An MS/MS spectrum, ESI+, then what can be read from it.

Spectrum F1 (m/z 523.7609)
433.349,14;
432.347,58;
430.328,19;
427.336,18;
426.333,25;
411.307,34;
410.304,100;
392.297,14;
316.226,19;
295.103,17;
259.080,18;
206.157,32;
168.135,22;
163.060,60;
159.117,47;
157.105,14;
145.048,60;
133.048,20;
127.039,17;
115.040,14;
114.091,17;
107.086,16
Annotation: Small ions: 159.117 C12H15+, 107.086 C8H11+. Observed at 3.3 min.

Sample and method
Organism: Solanum lycopersicum
MS platform: maXis
Preparation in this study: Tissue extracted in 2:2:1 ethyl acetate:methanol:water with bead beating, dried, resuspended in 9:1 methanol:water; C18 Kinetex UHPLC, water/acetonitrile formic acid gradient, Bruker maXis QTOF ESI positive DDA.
Material: dead petiole
Method: maXis QTOF, C18, positive mode
Title: 3D Nightshade MaXis
